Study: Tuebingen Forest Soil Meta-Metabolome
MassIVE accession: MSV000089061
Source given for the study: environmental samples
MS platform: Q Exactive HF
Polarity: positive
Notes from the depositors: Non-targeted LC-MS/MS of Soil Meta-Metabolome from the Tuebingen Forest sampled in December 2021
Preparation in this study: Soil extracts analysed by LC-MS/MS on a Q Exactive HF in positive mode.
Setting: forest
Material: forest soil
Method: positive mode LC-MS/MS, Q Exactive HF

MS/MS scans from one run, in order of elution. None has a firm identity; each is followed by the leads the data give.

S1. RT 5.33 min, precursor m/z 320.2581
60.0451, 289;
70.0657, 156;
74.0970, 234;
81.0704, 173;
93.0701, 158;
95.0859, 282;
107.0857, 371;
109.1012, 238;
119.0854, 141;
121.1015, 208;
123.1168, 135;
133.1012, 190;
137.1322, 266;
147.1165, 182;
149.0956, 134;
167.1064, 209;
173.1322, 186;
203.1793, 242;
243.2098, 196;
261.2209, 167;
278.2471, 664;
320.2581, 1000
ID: Ion C20H34NO2+, likely [M+H]+ of C20H33NO2; structure open.
Assigned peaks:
320.2581 precursor
278.2471 C18H32NO+ (C2H2O lost)
261.2209 C18H29O+ (C2H5NO lost)
243.2098 C18H27+ (C2H7NO2 lost)
203.1793 C15H23+ (C5H11NO2 lost)
167.1064 C10H15O2+ (C10H19N lost)
149.0956 C10H13O+ (C10H21NO lost)
137.1322 C10H17+ (C10H17NO2 lost)
119.0854 C9H11+
109.1012 C8H13+
107.0857 C8H11+
95.0859 C7H11+
93.0701 C7H9+
81.0704 C6H9+
74.0970 C4H12N+
70.0657 C4H8N+
60.0451 C2H6NO+

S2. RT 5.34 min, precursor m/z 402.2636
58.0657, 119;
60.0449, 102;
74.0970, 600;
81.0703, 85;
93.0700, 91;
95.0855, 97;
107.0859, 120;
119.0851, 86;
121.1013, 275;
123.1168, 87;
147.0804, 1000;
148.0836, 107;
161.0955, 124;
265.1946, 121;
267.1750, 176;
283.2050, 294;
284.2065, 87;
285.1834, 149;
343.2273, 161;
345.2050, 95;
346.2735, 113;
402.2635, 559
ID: Best ion formula, uncertain: C24H36NO4+.
Assigned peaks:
402.2635 precursor
346.2735 C22H36NO2+ (C2O2 lost)
343.2273 C22H31O3+ (C2H5NO lost)
283.2050 C20H27O+ (C4H9NO3 lost)
267.1750 C19H23O+ (C5H13NO3 lost)
265.1946 C20H25+ (C4H11NO4 lost)
161.0955 C11H13O+
147.0804 C10H11O+
119.0851 C9H11+
107.0859 C8H11+
95.0855 C7H11+
93.0700 C7H9+
81.0703 C6H9+
74.0970 C4H12N+
60.0449 C2H6NO+
58.0657 C3H8N+

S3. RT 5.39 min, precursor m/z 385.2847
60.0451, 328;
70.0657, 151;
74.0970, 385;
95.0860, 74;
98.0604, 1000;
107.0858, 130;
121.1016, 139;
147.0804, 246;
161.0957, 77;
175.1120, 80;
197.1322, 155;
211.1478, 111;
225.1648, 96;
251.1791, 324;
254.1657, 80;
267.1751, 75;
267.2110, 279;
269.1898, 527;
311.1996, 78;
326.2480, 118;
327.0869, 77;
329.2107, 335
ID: Low-mass fragments fit 161.0957 C11H13O+, 107.0858 C8H11+, 98.0604 C5H8NO+, 95.0860 C7H11+.

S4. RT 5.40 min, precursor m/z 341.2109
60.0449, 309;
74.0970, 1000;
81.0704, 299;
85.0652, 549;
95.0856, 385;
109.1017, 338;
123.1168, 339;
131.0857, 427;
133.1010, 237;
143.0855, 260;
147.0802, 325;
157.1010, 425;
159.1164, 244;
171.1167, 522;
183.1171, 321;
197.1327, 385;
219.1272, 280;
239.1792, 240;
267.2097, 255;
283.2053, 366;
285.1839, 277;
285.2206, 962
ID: Composition C22H29O3+; not identified further.
Assigned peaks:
285.2206 C20H29O+ (C2O2 lost)
283.2053 C20H27O+ (C2H2O2 lost)
239.1792 C18H23+ (C4H6O3 lost)
197.1327 C15H17+ (C7H12O3 lost)
183.1171 C14H15+ (C8H14O3 lost)
171.1167 C13H15+ (C9H14O3 lost)
157.1010 C12H13+ (C10H16O3 lost)
147.0802 C10H11O+ (C12H18O2 lost)
143.0855 C11H11+ (C11H18O3 lost)
109.1017 C8H13+
95.0856 C7H11+
85.0652 C5H9O+
81.0704 C6H9+

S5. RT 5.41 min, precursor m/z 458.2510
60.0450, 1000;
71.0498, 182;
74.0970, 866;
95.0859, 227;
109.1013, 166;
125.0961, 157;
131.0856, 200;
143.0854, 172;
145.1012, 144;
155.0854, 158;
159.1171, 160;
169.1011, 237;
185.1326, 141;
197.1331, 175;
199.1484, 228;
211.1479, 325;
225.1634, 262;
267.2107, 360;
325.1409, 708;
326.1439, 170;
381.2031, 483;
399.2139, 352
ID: Best ion formula, uncertain: C24H37NNaO6+. Another ion of the same compound would help confirm this.
Assigned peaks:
399.2139 C22H32NaO5+ (C2H5NO lost)
381.2031 C22H30NaO4+ (C2H7NO2 lost)
325.1409 C18H22NaO4+ (C6H15NO2 lost)
267.2107 C20H27+ (C4H10NNaO6 lost)
225.1634 C17H21+
211.1479 C16H19+
199.1484 C15H19+
197.1331 C15H17+
185.1326 C14H17+
169.1011 C13H13+
155.0854 C12H11+
143.0854 C11H11+
125.0961 C8H13O+
109.1013 C8H13+
95.0859 C7H11+
74.0970 C4H12N+
71.0498 C4H7O+
60.0450 C2H6NO+

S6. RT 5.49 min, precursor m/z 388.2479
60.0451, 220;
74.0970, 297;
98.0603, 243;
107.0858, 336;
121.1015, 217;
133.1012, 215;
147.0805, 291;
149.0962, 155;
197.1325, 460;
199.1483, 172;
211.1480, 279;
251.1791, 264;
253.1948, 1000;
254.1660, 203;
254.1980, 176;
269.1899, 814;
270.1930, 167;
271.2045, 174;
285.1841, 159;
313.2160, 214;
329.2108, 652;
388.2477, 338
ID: Best ion formula, uncertain: C23H34NO4+.
Assigned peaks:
388.2477 precursor
329.2108 C21H29O3+ (C2H5NO lost)
313.2160 C21H29O2+ (C2H5NO2 lost)
285.1841 C19H25O2+ (C4H9NO2 lost)
269.1899 C19H25O+ (C4H9NO3 lost)
254.1660 C18H22O+•
253.1948 C19H25+ (C4H9NO4 lost)
251.1791 C19H23+ (C4H11NO4 lost)
211.1480 C16H19+ (C7H15NO4 lost)
199.1483 C15H19+ (C8H15NO4 lost)
197.1325 C15H17+ (C8H17NO4 lost)
149.0962 C10H13O+
147.0805 C10H11O+
107.0858 C8H11+
98.0603 C5H8NO+
74.0970 C4H12N+
60.0451 C2H6NO+

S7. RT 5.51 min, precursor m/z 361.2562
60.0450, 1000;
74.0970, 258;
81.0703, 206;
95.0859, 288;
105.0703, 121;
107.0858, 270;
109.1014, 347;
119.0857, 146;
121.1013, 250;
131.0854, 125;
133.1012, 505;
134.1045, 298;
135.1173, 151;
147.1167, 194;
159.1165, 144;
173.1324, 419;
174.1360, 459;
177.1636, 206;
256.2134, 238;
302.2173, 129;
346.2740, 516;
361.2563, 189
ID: Ion C22H34NO3+, likely [M+H]+ of C22H33NO3; structure open. Class: Prenol lipids. What was isolated is the M+1 isotope of that ion.

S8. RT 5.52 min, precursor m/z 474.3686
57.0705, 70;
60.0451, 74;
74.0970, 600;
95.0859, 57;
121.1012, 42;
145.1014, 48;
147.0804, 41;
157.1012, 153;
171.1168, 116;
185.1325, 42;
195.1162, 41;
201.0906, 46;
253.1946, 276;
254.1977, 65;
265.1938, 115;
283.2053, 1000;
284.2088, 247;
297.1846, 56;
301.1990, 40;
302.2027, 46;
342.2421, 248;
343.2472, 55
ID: Low-mass fragments fit 171.1168 C13H15+, 157.1012 C12H13+, 95.0859 C7H11+.

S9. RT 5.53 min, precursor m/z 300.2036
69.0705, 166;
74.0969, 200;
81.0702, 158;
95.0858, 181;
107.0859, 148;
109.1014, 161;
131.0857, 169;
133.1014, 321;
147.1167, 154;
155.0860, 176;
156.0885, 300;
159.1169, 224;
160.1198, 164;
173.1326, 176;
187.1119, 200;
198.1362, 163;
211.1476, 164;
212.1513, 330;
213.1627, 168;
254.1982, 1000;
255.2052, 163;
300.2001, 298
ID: Composition C20H27O2+; not identified further. What was isolated is the M+1 isotope of that ion.

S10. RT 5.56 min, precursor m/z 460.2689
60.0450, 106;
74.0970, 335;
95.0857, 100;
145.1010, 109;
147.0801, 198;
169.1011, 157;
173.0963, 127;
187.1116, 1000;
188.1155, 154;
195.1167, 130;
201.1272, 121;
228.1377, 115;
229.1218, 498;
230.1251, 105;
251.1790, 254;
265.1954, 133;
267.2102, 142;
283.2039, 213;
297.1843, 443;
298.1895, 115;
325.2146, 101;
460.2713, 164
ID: Best ion formula, uncertain: C26H38NO6+.
Assigned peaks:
460.2713 precursor
297.1843 C20H25O2+ (C6H13NO4 lost)
267.2102 C20H27+ (C6H11NO6 lost)
265.1954 C20H25+ (C6H13NO6 lost)
251.1790 C19H23+
229.1218 C15H17O2+
228.1377 C15H18NO+
201.1272 C14H17O+
195.1167 C15H15+
187.1116 C13H15O+
173.0963 C12H13O+
169.1011 C13H13+
147.0801 C10H11O+
95.0857 C7H11+
74.0970 C4H12N+
60.0450 C2H6NO+

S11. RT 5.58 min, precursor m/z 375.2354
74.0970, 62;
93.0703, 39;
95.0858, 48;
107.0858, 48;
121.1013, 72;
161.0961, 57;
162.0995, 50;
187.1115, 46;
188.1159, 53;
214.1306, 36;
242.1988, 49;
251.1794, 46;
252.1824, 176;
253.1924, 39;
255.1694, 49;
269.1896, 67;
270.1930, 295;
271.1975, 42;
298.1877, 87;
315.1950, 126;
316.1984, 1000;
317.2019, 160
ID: Best ion formula, uncertain: C22H32NO4+. What was isolated is the M+1 isotope of that ion.

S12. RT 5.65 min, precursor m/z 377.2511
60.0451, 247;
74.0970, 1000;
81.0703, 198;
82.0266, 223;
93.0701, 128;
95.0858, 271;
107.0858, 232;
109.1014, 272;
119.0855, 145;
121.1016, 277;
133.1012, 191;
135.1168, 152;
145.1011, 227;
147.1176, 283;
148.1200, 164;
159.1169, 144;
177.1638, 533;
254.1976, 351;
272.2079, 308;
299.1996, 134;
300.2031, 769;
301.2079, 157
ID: Composition C22H34NO4+; not identified further. What was isolated is the M+1 isotope of that ion.

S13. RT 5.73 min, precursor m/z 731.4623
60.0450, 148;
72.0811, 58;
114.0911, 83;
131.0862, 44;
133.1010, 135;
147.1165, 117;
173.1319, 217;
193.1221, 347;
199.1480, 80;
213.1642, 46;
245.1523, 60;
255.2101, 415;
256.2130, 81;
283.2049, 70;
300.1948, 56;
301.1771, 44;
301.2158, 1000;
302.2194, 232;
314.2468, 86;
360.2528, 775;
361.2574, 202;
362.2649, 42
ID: Low-mass fragments fit 114.0911 C6H12NO+, 72.0811 C4H10N+.

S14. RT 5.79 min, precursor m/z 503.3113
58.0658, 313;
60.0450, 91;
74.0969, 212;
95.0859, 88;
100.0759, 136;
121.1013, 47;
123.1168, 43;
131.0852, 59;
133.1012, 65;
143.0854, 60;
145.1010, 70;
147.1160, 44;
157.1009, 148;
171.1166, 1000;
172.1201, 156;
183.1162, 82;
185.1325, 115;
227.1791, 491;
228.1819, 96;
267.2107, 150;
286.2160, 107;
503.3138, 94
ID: Low-mass fragments fit 171.1166 C13H15+, 157.1009 C12H13+, 143.0854 C11H11+, 100.0759 C5H10NO+, 95.0859 C7H11+, 74.0969 C4H12N+.

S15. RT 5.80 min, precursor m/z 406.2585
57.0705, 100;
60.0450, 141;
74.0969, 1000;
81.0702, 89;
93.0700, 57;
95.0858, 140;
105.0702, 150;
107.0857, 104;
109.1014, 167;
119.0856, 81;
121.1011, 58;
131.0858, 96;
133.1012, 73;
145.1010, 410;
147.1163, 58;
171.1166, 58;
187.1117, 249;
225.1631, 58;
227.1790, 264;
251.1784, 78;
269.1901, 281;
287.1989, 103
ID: Best ion formula, uncertain: C23H36NO5+.
Assigned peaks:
269.1901 C19H25O+ (C4H11NO4 lost)
227.1790 C17H23+ (C6H13NO5 lost)
225.1631 C17H21+ (C6H15NO5 lost)
187.1117 C13H15O+
171.1166 C13H15+
119.0856 C9H11+
109.1014 C8H13+
107.0857 C8H11+
105.0702 C8H9+
95.0858 C7H11+
93.0700 C7H9+
81.0702 C6H9+
74.0969 C4H12N+
60.0450 C2H6NO+
57.0705 C4H9+

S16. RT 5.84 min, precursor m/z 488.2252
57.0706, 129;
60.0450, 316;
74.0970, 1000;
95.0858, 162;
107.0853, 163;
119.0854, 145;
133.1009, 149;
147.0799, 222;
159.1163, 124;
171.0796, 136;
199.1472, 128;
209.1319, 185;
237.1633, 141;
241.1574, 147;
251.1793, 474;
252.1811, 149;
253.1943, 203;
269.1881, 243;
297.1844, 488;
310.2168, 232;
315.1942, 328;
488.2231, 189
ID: Low-mass fragments fit 119.0854 C9H11+, 107.0853 C8H11+, 95.0858 C7H11+.

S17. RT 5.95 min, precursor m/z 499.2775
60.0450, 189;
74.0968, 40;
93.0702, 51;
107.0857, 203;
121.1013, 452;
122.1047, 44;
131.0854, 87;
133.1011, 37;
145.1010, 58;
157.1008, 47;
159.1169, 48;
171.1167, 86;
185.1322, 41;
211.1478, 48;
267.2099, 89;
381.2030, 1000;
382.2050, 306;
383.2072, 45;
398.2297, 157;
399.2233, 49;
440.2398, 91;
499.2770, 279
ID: Low-mass fragments fit 171.1167 C13H15+, 107.0857 C8H11+, 93.0702 C7H9+.

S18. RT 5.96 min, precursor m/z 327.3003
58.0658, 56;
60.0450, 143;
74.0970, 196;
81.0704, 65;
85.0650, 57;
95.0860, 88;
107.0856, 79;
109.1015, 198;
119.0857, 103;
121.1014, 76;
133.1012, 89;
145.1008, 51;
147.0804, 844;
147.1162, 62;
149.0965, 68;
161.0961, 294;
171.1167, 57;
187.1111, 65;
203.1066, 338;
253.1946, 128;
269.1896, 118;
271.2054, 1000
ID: Best ion formula, uncertain: C19H39N2O2+. The call may need more than this one scan.
Assigned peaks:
171.1167 C13H15+ (C6H24N2O2 lost)
161.0961 C11H13O+ (C8H26N2O lost)
149.0965 C10H13O+ (C9H26N2O lost)
147.0804 C10H11O+ (C9H28N2O lost)
119.0857 C9H11+
109.1015 C8H13+
107.0856 C8H11+
95.0860 C7H11+
85.0650 C5H9O+
81.0704 C6H9+
74.0970 C4H12N+
60.0450 C2H6NO+
58.0658 C3H8N+

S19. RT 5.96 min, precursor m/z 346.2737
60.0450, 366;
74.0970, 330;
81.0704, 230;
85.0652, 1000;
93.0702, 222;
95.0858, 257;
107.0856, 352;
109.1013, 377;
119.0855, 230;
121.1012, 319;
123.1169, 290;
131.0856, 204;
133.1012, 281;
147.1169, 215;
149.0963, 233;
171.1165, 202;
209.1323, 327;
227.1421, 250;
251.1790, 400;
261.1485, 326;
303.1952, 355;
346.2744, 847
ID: Best ion formula, uncertain: C22H36NO2+.
Assigned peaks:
346.2744 precursor
251.1790 C19H23+ (C3H13NO2 lost)
171.1165 C13H15+ (C9H21NO2 lost)
149.0963 C10H13O+ (C12H23NO lost)
119.0855 C9H11+
109.1013 C8H13+
107.0856 C8H11+
95.0858 C7H11+
93.0702 C7H9+
85.0652 C5H9O+
81.0704 C6H9+
74.0970 C4H12N+
60.0450 C2H6NO+

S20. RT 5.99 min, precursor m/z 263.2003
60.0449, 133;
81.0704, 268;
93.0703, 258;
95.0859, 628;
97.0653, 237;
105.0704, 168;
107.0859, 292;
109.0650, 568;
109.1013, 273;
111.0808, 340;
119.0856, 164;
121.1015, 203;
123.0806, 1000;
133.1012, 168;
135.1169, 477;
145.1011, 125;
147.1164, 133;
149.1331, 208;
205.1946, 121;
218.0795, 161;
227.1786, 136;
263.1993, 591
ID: Ion C17H27O2+, likely [M+H]+ of C17H26O2; structure open.
Assigned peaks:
263.1993 precursor
227.1786 C17H23+ (2 H2O lost)
205.1946 C15H25+ (C2H2O2 lost)
149.1331 C11H17+ (C6H10O2 lost)
123.0806 C8H11O+ (C9H16O lost)
119.0856 C9H11+ (C8H16O2 lost)
111.0808 C7H11O+ (C10H16O lost)
109.1013 C8H13+ (C9H14O2 lost)
109.0650 C7H9O+ (C10H18O lost)
107.0859 C8H11+ (C9H16O2 lost)
105.0704 C8H9+ (C9H18O2 lost)
97.0653 C6H9O+ (C11H18O lost)
95.0859 C7H11+ (C10H16O2 lost)
93.0703 C7H9+ (C10H18O2 lost)
81.0704 C6H9+ (C11H18O2 lost)

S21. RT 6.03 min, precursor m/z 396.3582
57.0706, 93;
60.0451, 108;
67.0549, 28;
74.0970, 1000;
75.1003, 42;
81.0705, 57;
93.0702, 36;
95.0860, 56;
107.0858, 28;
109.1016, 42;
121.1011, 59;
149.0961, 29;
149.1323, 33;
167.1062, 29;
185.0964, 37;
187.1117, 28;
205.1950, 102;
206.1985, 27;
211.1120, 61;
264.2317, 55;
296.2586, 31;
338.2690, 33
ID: Low-mass fragments fit 95.0860 C7H11+.

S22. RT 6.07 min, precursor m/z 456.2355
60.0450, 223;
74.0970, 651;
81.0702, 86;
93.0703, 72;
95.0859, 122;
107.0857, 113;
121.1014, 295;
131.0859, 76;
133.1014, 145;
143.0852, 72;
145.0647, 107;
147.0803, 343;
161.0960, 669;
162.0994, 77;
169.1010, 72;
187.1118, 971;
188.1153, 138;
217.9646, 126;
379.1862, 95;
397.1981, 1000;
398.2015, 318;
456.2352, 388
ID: Tentative formulas, best first: C19H39NO9P+ (67% of fragment height). Low-mass fragments fit 169.1010 C13H13+, 143.0852 C11H11+, 107.0857 C8H11+, 95.0859 C7H11+, 93.0703 C7H9+, 81.0702 C6H9+.
